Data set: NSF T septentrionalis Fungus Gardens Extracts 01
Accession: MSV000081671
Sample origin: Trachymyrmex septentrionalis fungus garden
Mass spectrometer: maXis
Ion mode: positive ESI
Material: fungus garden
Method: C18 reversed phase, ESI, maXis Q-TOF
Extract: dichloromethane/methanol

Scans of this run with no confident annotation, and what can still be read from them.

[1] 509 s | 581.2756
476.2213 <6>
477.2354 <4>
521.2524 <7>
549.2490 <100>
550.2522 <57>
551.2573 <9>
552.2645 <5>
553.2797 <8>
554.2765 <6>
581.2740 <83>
Tentative formulas, best first: C27H42N4O8P+ (score 0.18, explains 79%); C32H36F3N4O3+ (score 0.13, explains 75%). Neutral losses: CH4O to 549.2490.

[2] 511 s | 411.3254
173.0965 <84> C12H13O+
175.1086 <18>
191.1059 <100> C12H15O2+
192.1083 <17>
199.1457 <9>
210.1133 <8>
253.1913 <8>
337.2047 <21>
393.3193 <31>
394.3201 <11>
Composition C28H43O2+; not identified further. Likely class: Steroids and steroid derivatives.
Structure candidates, most likely first: 30% Ergosterol peroxide, CC(C)C(C)C=CC(C)C1CCC2C1(C)CCC1C23C=CC2(CC(O)CCC12C)OO3 as [M+H-H2O]+; 14% (6alpha,22E)-6-Hydroxy-4,7,22-ergostatrien-3-one, CC(C)C(C)C=CC(C)C1CCC2C3=CC(O)C4=CC(=O)CCC4(C)C3CCC21C as [M+H]+; 9% cyathisterone, CC(C)C(C)C=CC(C)C1CCC2C3=CC(=O)C4CC(=O)CCC4(C)C3CCC21C as [M+H]+; 47% something else

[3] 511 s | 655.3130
309.2787 <3>
310.2810 <3>
595.2891 <8> C35H39N4O5+ (C2H4O2 lost)
596.2943 <4>
608.2789 <2>
609.2729 <3> C35H37N4O6+ (C2H6O lost)
623.2867 <9> C36H39N4O6+ (CH4O lost)
624.2877 <3>
653.4729 <1>
655.3102 <100> C37H43N4O7+ (precursor)
Best ion formula, uncertain: C37H43N4O7+.
Structure candidates for C37H42N4O7 [M+H]+, most likely first: 20% C=Cc1c2[nH]c(c1C)C=C1NC(=C(C(=O)C(=O)OC)c3[nH]c(c(C)c3C(=O)OC)C=c3[nH]c(c(C)c3CC)=C2)C(CCC(=O)OC)C1C; 15% C=Cc1c(C)c2cc3[nH]c(cc4nc(c(CC(=O)OC)c5nc(cc1[nH]2)C(C)=C5C(=O)OC)C(CCC(=O)OC)C4C)c(C)c3CCO; 8% CCC1c2cc3[nH]c4c(c3C)C(=O)C(C(=O)OC)c4c3nc(cc4[nH]c(cc(n2)C1C)c(C(C)=O)c4C)C(C)C3CCC(=O)OCCO; 57% something else

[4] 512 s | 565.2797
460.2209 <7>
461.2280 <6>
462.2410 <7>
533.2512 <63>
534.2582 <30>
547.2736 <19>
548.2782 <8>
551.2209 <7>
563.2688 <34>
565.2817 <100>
Best ion formula, uncertain: C34H37N4O4+. This scan alone may not settle the call.

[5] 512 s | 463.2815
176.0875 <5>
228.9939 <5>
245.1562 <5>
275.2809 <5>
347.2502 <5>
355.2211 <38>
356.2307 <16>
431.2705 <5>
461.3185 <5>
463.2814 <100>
Best ion formula, uncertain: C28H40NaO4+.

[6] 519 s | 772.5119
184.0728 <20> C5H15NO4P+
318.1456 <9> C14H25NO5P+
336.2639 <8>
337.2711 <21>
392.1825 <28> C17H31NO7P+
597.4903 <100>
598.4899 <46>
611.4552 <11>
612.4685 <11>
613.4769 <9> C32H70O8P+
Best ion formula, uncertain: C41H75NO10P+. Likely class: Glycerophospholipids.

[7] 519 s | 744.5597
257.2212 <18>
272.2591 <50> C16H34NO2+
274.2539 <17> C19H32N+
275.2360 <42> C19H31O+
292.2658 <24>
546.4833 <27>
547.4960 <22> C35H65NO3+•
601.5164 <100> C39H69O4+
602.5223 <57>
603.5226 <23>
C41H78NO10+; most likely C41H77NO10 as [M+H]+. No structure assigned. Likely class: Sphingolipids.

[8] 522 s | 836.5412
184.0708 <98>
407.3167 <35> C25H43O4+
437.3590 <40>
565.3965 <36>
648.3821 <46>
653.5253 <40> C39H74O5P+
689.3743 <53>
690.3878 <32> C38H59O9P+•
748.4507 <100> C41H67NO9P+ (C5H12O lost)
808.0111 <81>
Best ion formula, uncertain: C46H79NO10P+. Likely class: Glycerophospholipids.

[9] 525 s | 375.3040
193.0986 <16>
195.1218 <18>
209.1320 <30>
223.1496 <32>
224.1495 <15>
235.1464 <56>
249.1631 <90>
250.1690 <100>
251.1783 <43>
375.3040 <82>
Best ion formula, uncertain: C28H39+. This scan alone may not settle the call.

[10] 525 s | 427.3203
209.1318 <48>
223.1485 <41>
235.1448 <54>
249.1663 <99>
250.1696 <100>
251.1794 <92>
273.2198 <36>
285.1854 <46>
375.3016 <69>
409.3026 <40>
Best ion formula, uncertain: C28H43O3+.

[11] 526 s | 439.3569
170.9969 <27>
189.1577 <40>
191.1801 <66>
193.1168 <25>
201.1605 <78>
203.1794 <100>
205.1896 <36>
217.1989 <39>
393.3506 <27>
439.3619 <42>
Composition C30H47O2+; not identified further. Some main peaks are unassigned, so the spectrum may be mixed.

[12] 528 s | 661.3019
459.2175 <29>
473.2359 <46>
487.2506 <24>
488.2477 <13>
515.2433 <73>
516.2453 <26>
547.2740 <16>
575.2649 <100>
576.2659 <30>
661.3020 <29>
Neutral losses: C6H10O4 to 515.2433.

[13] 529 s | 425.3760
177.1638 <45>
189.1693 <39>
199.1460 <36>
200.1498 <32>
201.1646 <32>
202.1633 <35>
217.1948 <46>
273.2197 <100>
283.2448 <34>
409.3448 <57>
Best ion formula, uncertain: C30H49O+. Some main peaks are unassigned, so the spectrum may be mixed.

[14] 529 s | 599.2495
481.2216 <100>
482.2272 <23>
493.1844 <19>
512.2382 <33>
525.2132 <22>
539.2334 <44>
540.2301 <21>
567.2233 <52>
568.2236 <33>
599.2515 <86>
Best ion formula, uncertain: C33H35N4O7+.

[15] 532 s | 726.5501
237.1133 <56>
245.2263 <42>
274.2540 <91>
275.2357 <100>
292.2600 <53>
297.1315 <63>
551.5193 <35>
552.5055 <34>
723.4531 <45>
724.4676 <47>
Best ion formula, uncertain: C41H76NO9+. This scan alone may not settle the call.

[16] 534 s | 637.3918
193.0853 <10> C11H13O3+
211.0946 <100> C9H16NaO4+
212.0952 <11>
251.0918 <8> C13H15O5+
271.1157 <7> C11H20NaO6+
353.1177 <10>
465.2417 <9>
525.2701 <10>
617.4054 <9>
637.3928 <37>
Best ion formula, uncertain: C33H58NaO10+.

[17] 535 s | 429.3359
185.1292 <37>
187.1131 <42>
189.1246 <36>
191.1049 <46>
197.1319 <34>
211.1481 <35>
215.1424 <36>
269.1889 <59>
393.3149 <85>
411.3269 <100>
Composition C28H45O3+; not identified further.

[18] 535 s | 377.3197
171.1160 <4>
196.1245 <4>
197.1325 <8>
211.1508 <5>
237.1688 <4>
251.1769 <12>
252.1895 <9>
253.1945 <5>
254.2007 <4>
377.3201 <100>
Best ion formula, uncertain: C28H41+. This scan alone may not settle the call.

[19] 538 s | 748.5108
184.0751 <6> C12H10NO+
239.2371 <12> C16H31O+
313.2726 <15> C19H37O3+
317.2467 <10> C21H33O2+
392.1816 <12> C17H31NO7P+
507.4060 <9> C31H55O5+
573.4857 <100> C37H65O4+
574.4919 <39>
575.4976 <6>
589.4800 <11> C37H65O5+
C39H75NO10P+; most likely C39H74NO10P as [M+H]+. No structure assigned. Likely class: Glycerophospholipids.

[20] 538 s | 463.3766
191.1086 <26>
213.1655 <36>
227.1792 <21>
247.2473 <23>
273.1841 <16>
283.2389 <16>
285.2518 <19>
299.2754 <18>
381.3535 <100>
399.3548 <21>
Best ion formula, uncertain: C29H51O4+. This scan alone may not settle the call. Some main peaks are unassigned, so the spectrum may be mixed.

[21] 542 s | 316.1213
196.0731 <6>
197.0860 <11>
218.0435 <5>
260.0589 <100> C13H11ClN3O+ (C4H8 lost)
260.1126 <6>
261.0645 <15>
262.0518 <15>
300.0875 <11>
301.0882 <6>
316.1185 <39> C17H19ClN3O+ (precursor)
[M+H]+ of C17H18ClN3O; best candidate, uncertain: Bumetrizole, Cc1cc(-n2nc3ccc(Cl)cc3n2)c(O)c(C(C)(C)C)c1. This scan alone may not settle the call.
Structure candidates for C17H18ClN3O [M+H]+, most likely first: 58% Bumetrizole, Cc1cc(-n2nc3ccc(Cl)cc3n2)c(O)c(C(C)(C)C)c1; 42% something else

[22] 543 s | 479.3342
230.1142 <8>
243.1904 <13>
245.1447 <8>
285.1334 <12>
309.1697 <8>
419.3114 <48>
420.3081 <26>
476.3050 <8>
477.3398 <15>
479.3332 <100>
Best ion formula, uncertain: C26H48NaO6+.

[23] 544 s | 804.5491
184.0723 <78>
415.1755 <22>
599.5027 <21>
600.5109 <14>
621.4816 <100>
622.4858 <33>
745.4745 <45> C41H71NaO8P+ (C3H9N lost)
746.4771 <26>
802.5098 <14>
804.5461 <31> C44H80NNaO8P+ (precursor)
C44H80NNaO8P+; most likely C44H80NO8P as [M+Na]+. No structure assigned. Likely class: Glycerophospholipids.

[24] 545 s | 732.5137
277.2143 <17>
304.1448 <12>
560.3194 <12>
573.4860 <100> C37H65O4+
574.4878 <37>
575.5145 <14> C34H72O4P+
589.4820 <42> C37H65O5+
590.4897 <43> C33H69NO5P+
671.4582 <14>
672.4710 <18> C37H69O8P+•
Best ion formula, uncertain: C39H75NO9P+. This scan alone may not settle the call.

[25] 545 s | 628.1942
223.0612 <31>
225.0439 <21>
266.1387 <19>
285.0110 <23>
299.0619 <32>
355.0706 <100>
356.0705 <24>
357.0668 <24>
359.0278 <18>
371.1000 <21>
Likely siloxane background ion.

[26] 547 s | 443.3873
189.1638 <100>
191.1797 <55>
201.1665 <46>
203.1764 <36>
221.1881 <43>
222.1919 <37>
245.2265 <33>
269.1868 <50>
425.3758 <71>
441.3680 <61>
Composition C30H51O2+; not identified further.

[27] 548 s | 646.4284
234.1463 <8> C12H21NNaO2+
235.1522 <7>
262.1429 <5> C15H20NO3+
280.1522 <10> C13H23NNaO4+
474.2800 <7> C25H41NNaO6+
534.3055 <9> C27H45NNaO8+
535.3107 <5> C27H46NNaO8+•
586.4074 <22> C33H57NNaO6+ (C2H4O2 lost)
587.4093 <7>
646.4276 <100> C35H61NNaO8+ (precursor)
Best ion formula, uncertain: C35H61NNaO8+. This scan alone may not settle the call.

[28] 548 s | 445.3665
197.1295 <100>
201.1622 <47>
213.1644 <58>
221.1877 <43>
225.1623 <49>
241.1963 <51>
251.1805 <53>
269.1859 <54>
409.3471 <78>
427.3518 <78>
Best ion formula, uncertain: C29H49O3+.

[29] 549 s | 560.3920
236.1282 <21> C13H18NO3+
274.1031 <4>
334.1262 <5> C15H21NNaO6+
336.1420 <6> C15H23NNaO6+
446.2530 <22> C23H37NNaO6+
448.2662 <45> C23H39NNaO6+
449.2755 <12> C23H40NNaO6+•
500.3641 <11>
558.3718 <13>
560.3912 <100> C31H55NNaO6+ (precursor)
C31H55NNaO6+; most likely C31H55NO6 as [M+Na]+. No structure assigned. This scan alone may not settle the call.

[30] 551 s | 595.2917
397.3833 <13>
503.2428 <6> C32H31N4O2+ (C3H8O3 lost)
535.2690 <29> C33H35N4O3+ (C2H4O2 lost)
536.2748 <9>
563.2651 <48> C34H35N4O4+ (CH4O lost)
564.2668 <36>
565.2746 <7>
566.2885 <6> C34H38N4O4+•
593.2725 <12>
595.2923 <100> C35H39N4O5+ (precursor)
Best ion formula, uncertain: C35H39N4O5+. Likely class: Tetrapyrroles and derivatives.

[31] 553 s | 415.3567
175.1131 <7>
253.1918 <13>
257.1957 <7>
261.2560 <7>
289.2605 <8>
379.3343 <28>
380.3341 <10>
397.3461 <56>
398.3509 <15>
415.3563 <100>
C28H47O2+; most likely C28H46O2 as [M+H]+. No structure assigned.

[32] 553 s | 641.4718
234.1497 <44> C14H20NO2+
235.1312 <28>
244.1303 <16>
253.1467 <17> C17H19NO+•
262.1445 <54> C15H20NO3+
280.1541 <100> C15H22NO4+
281.1552 <29>
298.1654 <70> C15H24NO5+
410.2898 <19> C23H40NO5+
477.3216 <22>
Best ion formula, uncertain: C35H65N2O8+.

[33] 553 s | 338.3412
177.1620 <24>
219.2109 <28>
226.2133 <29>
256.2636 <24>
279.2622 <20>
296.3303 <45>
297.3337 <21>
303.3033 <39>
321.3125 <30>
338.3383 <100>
Neutral losses: H2O + NH3 to 303.3033, C2H2O to 296.3303.

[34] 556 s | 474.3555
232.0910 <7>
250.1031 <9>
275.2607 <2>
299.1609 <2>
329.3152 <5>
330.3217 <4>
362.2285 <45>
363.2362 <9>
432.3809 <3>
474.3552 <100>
Best ion formula, uncertain: C29H48NO4+. This scan alone may not settle the call.
